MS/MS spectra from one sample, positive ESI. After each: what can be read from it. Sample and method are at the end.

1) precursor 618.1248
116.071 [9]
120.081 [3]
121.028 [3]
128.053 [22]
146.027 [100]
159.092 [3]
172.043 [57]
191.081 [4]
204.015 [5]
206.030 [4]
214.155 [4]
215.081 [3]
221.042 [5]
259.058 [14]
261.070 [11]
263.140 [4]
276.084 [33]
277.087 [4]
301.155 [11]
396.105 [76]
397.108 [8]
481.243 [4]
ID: By mass alone: 116.071 C5H10NO2+. Formula candidates: C23H28N3O15S+, score 0.14. RT 3.6 min.

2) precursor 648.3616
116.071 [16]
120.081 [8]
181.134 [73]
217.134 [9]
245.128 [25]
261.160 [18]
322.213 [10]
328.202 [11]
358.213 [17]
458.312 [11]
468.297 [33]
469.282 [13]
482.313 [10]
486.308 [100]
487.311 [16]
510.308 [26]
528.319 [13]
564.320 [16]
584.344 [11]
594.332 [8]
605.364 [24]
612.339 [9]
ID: Mass differences fit CH2O2 + H2O to 584.344, C6H10O5 to 486.308, C6H12O6 to 468.297. By mass alone: 116.071 C5H10NO2+. RT 3.9 min.

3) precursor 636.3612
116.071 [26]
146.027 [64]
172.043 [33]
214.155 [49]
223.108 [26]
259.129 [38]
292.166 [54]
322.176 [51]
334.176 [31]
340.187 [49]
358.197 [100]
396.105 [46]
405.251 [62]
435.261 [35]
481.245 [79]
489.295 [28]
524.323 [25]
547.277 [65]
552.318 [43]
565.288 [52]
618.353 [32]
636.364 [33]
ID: Ion formula probably C31H50N5O9+. A better scan would help confirm this. RT 3.5 min.
Annotated peaks: m/z 116.071 C5H10NO2+; m/z 214.155 C10H20N3O2+; m/z 223.108 C11H15N2O3+; m/z 259.129 C11H19N2O5+; m/z 292.166 C15H22N3O3+; m/z 322.176 C16H24N3O4+; m/z 334.176 C17H24N3O4+; m/z 340.187 C16H26N3O5+; m/z 358.197 C16H28N3O6+; m/z 396.105 C16H18N3O9+; m/z 405.251 C21H33N4O4+; m/z 481.245 C25H37O9+; m/z 547.277 C27H39N4O8+ (C4H11NO lost); m/z 565.288 C27H41N4O9+ (C4H9N lost); m/z 636.364 C31H50N5O9+ (precursor)

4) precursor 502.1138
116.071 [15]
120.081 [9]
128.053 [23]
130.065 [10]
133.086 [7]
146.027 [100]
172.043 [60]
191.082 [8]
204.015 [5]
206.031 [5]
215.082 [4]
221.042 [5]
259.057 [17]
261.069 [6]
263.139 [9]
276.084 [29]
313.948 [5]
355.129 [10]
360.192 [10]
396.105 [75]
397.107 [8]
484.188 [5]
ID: By mass alone: 133.086 C6H13O3+, 130.065 C9H8N+, 116.071 C5H10NO2+. RT 3.9 min.

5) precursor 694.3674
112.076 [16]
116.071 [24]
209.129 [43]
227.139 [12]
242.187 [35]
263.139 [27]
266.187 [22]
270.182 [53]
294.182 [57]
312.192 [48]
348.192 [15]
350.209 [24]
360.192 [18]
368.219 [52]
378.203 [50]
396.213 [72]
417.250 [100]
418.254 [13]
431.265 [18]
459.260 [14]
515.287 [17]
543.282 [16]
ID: By mass alone: 116.071 C5H10NO2+, 112.076 C6H10NO+. RT 3.9 min.

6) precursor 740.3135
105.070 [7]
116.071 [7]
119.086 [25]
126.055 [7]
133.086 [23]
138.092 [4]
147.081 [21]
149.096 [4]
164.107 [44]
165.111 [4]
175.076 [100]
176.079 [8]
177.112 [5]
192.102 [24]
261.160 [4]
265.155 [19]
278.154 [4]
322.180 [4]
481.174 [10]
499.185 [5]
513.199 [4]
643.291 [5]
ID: By mass alone: 164.107 C10H14NO+, 133.086 C6H13O3+, 126.055 C6H8NO2+, 119.086 C9H11+, 116.071 C5H10NO2+, 105.070 C8H9+. Often a marker: 133.086 (polyethylene glycol unit); isomers are possible. RT 3.6 min.

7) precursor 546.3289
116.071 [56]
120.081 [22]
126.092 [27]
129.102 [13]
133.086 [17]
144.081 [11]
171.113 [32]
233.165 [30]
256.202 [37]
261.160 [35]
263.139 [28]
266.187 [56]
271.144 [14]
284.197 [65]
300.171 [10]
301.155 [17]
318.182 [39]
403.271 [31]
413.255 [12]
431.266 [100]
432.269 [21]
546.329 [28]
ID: Ion formula probably C28H44N5O6+. RT 3.7 min.
Annotated peaks: m/z 116.071 C5H10NO2+; m/z 126.092 C7H12NO+; m/z 129.102 C6H13N2O+; m/z 144.081 C10H10N+; m/z 171.113 C8H15N2O2+; m/z 233.165 C14H21N2O+; m/z 256.202 C13H26N3O2+; m/z 261.160 C15H21N2O2+; m/z 263.139 C14H19N2O3+; m/z 266.187 C14H24N3O2+; m/z 271.144 C16H19N2O2+; m/z 284.197 C14H26N3O3+; m/z 300.171 C17H22N3O2+; m/z 301.155 C17H21N2O3+; m/z 318.182 C17H24N3O3+; m/z 403.271 C22H35N4O3+; m/z 413.255 C23H33N4O3+; m/z 431.266 C23H35N4O4+; m/z 546.329 C28H44N5O6+ (precursor)
Possible structures for C28H43N5O6 [M+H]+ (probability): CC(C)CC(NC(=O)C(Cc1ccccc1)NC(=O)C(NC(=O)C(C)N)C(C)C)C(=O)N1CCCC1C(=O)O (in silico), p=0.08; CC(C)CC(NC(=O)C(NC(=O)C(C)NC(=O)C(N)Cc1ccccc1)C(C)C)C(=O)N1CCCC1C(=O)O (in silico), p=0.04; other, p=0.88

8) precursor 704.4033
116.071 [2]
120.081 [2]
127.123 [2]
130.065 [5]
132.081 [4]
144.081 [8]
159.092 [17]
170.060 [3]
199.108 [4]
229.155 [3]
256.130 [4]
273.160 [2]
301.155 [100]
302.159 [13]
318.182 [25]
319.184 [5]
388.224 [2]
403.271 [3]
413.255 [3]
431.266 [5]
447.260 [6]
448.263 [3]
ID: By mass alone: 159.092 C10H11N2+, 144.081 C10H10N+, 130.065 C9H8N+. Often a marker: 159.092 (tryptophan immonium); isomers are possible. RT 3.5 min.

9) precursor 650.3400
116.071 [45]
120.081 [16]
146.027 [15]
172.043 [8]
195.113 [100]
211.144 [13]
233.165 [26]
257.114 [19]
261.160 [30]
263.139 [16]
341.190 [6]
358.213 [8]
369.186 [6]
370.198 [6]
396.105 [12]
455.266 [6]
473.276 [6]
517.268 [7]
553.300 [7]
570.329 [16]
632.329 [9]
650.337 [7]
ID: By mass alone: 116.071 C5H10NO2+. RT 3.6 min.

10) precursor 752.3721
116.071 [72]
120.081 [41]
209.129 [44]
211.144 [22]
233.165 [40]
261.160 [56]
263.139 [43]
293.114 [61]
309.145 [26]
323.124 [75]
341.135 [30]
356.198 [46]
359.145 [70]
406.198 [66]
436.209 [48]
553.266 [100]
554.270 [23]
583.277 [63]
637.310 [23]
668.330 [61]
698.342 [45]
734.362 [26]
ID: Mass differences fit H2O to 734.362, 3 H2O to 698.342. By mass alone: 116.071 C5H10NO2+. RT 3.7 min.

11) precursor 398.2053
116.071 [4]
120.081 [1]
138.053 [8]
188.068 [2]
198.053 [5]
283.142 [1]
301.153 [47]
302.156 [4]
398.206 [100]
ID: Tentatively Phe-Leu-Pro, CC(C)CC(NC(=O)C(N)Cc1ccccc1)C(=O)N1CCCC1C(=O)O or a related isomer (C20H29N3O4, [M+Na]+). Class: Carboxylic acids and derivatives. RT 3.7 min.
Annotated peaks: m/z 116.071 C5H10NO2+; m/z 138.053 C5H9NNaO2+; m/z 198.053 C10H9NNaO2+; m/z 301.153 C15H22N2NaO3+ (C5H7NO lost); m/z 398.206 C20H29N3NaO4+ (precursor)
Possible structures for C20H29N3O4 [M+Na]+ (probability): Phe-Ile-Pro, CCC(C)C(NC(=O)C(N)Cc1ccccc1)C(=O)N1CCCC1C(=O)O, p=0.10; Phe-Leu-Pro, CC(C)CC(NC(=O)C(N)Cc1ccccc1)C(=O)N1CCCC1C(=O)O, p=0.10; other, p=0.80

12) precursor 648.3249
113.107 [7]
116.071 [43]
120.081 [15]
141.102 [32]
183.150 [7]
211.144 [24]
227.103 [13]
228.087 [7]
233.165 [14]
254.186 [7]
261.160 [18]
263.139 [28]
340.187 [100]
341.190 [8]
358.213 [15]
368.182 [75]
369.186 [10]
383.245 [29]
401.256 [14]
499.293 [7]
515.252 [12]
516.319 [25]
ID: Ion formula probably C31H46N5O10+. RT 3.7 min.
Annotated peaks: m/z 113.107 C6H13N2+; m/z 116.071 C5H10NO2+; m/z 141.102 C7H13N2O+; m/z 183.150 C10H19N2O+; m/z 211.144 C11H19N2O2+; m/z 227.103 C10H15N2O4+; m/z 228.087 C10H14NO5+; m/z 233.165 C14H21N2O+; m/z 254.186 C13H24N3O2+; m/z 261.160 C15H21N2O2+; m/z 263.139 C14H19N2O3+; m/z 340.187 C16H26N3O5+; m/z 358.213 C20H28N3O3+; m/z 368.182 C17H26N3O6+; m/z 401.256 C22H33N4O3+

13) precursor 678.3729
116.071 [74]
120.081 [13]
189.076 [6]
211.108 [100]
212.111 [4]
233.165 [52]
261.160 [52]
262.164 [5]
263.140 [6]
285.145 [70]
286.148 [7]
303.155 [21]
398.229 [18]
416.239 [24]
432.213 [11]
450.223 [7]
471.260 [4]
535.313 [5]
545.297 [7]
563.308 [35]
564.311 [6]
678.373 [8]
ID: By mass alone: 116.071 C5H10NO2+. RT 3.9 min.

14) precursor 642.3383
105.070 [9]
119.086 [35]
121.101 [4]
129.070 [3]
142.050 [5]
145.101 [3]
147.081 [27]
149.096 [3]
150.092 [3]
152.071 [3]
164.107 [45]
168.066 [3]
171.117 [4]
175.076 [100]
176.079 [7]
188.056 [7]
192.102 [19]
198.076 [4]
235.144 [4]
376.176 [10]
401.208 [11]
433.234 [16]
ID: By mass alone: 164.107 C10H14NO+, 119.086 C9H11+, 105.070 C8H9+. Formula candidates: C34H48N3O9+, score 0.40. RT 3.8 min.

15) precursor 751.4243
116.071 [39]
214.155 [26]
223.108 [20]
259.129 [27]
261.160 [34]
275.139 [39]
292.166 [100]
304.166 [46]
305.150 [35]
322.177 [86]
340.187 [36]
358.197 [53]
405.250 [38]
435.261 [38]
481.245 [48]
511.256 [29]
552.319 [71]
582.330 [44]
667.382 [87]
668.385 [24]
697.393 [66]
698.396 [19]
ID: Mass differences fit 3 H2O to 697.393. By mass alone: 116.071 C5H10NO2+. RT 3.5 min.

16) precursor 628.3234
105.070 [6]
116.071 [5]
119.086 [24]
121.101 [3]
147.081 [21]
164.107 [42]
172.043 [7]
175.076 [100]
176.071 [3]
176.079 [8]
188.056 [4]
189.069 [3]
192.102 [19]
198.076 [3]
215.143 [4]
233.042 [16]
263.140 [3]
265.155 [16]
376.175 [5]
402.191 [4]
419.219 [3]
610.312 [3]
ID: Ion formula probably C33H46N3O9+. RT 3.8 min.
Annotated peaks: m/z 105.070 C8H9+; m/z 116.071 C5H10NO2+; m/z 119.086 C9H11+; m/z 147.081 C10H11O+; m/z 164.107 C10H14NO+; m/z 175.076 C11H11O2+; m/z 192.102 C11H14NO2+; m/z 215.143 C15H19O+; m/z 265.155 C14H21N2O3+; m/z 376.175 C20H26NO6+

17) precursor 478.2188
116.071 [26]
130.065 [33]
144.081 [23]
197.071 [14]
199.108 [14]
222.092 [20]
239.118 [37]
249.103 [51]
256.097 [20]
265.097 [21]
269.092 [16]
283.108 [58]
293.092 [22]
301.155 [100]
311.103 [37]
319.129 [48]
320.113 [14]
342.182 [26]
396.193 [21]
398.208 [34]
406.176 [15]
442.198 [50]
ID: Mass differences fit 2 H2O to 442.198. By mass alone: 144.081 C10H10N+, 130.065 C9H8N+, 116.071 C5H10NO2+. Often a marker: 130.065 (indole methylene); isomers are possible. RT 3.5 min.

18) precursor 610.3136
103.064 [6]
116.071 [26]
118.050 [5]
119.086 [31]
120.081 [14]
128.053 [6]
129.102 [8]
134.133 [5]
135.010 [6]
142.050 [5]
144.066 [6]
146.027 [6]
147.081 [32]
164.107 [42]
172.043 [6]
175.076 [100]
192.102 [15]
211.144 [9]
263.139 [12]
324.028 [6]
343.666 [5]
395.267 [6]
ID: By mass alone: 164.107 C10H14NO+, 144.066 C6H10NO3+, 142.050 C6H8NO3+, 129.102 C6H13N2O+, 119.086 C9H11+, 118.050 C4H8NO3+, 116.071 C5H10NO2+. Formula candidates: C34H48N3O3S2+, score 0.13. RT 3.8 min.

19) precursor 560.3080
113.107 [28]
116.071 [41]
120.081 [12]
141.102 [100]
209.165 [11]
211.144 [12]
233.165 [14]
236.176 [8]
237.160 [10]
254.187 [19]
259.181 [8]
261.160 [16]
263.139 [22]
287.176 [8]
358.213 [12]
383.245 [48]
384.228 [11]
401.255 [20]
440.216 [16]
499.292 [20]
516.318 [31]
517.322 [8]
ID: Likely formula C28H41N5O7 ([M+H]+, ion C28H42N5O7+). RT 3.7 min.
Annotated peaks: m/z 113.107 C6H13N2+; m/z 116.071 C5H10NO2+; m/z 141.102 C7H13N2O+; m/z 209.165 C12H21N2O+; m/z 211.144 C11H19N2O2+; m/z 233.165 C14H21N2O+; m/z 236.176 C13H22N3O+; m/z 237.160 C13H21N2O2+; m/z 254.187 C13H24N3O2+; m/z 259.181 C16H23N2O+; m/z 261.160 C15H21N2O2+; m/z 263.139 C14H19N2O3+; m/z 287.176 C17H23N2O2+; m/z 358.213 C20H28N3O3+; m/z 384.228 C22H30N3O3+; m/z 401.255 C22H33N4O3+; m/z 499.292 C27H39N4O5+ (CH3NO2 lost); m/z 516.318 C27H42N5O5+ (CO2 lost)

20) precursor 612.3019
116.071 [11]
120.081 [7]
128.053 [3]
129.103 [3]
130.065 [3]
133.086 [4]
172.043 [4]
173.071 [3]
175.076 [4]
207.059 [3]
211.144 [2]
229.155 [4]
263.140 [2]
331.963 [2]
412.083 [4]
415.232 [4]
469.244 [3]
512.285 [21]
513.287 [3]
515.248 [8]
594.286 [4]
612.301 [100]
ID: Likely formula C29H43N5O8 ([M+Na]+, ion C29H43N5NaO8+). Another ion of the same compound would help confirm this. RT 3.9 min.
Annotated peaks: m/z 116.071 C5H10NO2+; m/z 129.103 C6H13N2O+; m/z 130.065 C9H8N+; m/z 173.071 C10H9N2O+; m/z 175.076 C11H11O2+; m/z 207.059 C4H12N2NaO6+; m/z 211.144 C11H19N2O2+; m/z 229.155 C11H21N2O3+; m/z 263.140 C14H19N2O3+; m/z 512.285 C25H39N5NaO5+; m/z 515.248 C24H36N4NaO7+ (C5H7NO lost); m/z 612.301 C29H43N5NaO8+ (precursor)

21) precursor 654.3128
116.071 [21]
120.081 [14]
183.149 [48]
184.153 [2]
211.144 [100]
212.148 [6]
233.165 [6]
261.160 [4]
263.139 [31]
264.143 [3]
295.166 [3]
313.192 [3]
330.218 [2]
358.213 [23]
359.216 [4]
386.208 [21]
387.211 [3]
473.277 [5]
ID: By mass alone: 116.071 C5H10NO2+. RT 3.7 min.

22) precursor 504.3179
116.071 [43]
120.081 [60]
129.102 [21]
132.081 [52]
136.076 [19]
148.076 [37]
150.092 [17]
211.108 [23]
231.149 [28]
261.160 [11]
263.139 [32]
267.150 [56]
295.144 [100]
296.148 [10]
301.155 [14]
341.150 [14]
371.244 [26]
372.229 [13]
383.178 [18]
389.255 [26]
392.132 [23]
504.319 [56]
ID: Likely formula C26H41N5O5 ([M+H]+, ion C26H42N5O5+). A better scan would help confirm this. RT 3.4 min.
Annotated peaks: m/z 116.071 C5H10NO2+; m/z 129.102 C6H13N2O+; m/z 132.081 C9H10N+; m/z 136.076 C8H10NO+; m/z 148.076 C9H10NO+; m/z 150.092 C9H12NO+; m/z 211.108 C10H15N2O3+; m/z 231.149 C14H19N2O+; m/z 261.160 C15H21N2O2+; m/z 263.139 C14H19N2O3+; m/z 267.150 C17H19N2O+; m/z 301.155 C17H21N2O3+; m/z 371.244 C21H31N4O2+; m/z 372.229 C21H30N3O3+; m/z 389.255 C21H33N4O3+; m/z 504.319 C26H42N5O5+ (precursor)

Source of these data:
Sample origin: Brevibacillus sp. BC25
Acquired on: Q Exactive
Strain: Brevibacillus sp. BC25
Material: culture supernatant
Medium: R2A
Method: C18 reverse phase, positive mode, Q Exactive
Extract: methanol-water (1:1)
Data set: Populus trees 153 microbial isolates
Keywords: Populus tree, Plant-microbiome
MassIVE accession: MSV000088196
